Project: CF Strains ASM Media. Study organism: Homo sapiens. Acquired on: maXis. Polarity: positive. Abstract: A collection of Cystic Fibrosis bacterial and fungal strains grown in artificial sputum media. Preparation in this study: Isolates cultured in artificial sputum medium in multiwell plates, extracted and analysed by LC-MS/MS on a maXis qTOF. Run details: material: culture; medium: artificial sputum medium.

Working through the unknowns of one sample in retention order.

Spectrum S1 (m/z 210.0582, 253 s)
strong (>30%): 120.045 [C7H6NO+ (C3H6OS lost)] 178.032 [C9H8NOS+ (CH4O lost)]
medium (5-30%): 62.959 77.041 106.972 121.070 129.066 130.038 137.005 [C7H5OS+ (C3H7NO lost)] 137.037 146.060 [C9H8NO+ (CH4OS lost)] 147.061 150.037 [C8H8NS+ (C2H4O2 lost)] 210.056 [C10H12NO2S+ precursor]
Ion C10H12NO2S+, likely [M+H]+ of C10H11NO2S; structure open.

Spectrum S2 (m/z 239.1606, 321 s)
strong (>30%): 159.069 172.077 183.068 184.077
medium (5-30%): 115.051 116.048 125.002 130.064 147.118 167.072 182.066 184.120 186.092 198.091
No formula scored well. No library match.

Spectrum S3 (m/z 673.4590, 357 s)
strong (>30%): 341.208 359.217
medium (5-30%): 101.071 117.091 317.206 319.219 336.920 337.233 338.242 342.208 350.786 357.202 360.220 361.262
Low-mass fragments fit 101.071 C4H9N2O+. No formula scored well. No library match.

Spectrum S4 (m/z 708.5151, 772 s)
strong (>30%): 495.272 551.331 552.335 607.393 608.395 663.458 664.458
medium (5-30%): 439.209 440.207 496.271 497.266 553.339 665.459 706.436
Neutral losses: C2H7N to 663.458. Tentative formulas, best first: C37H75NO9P+ 0.25. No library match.
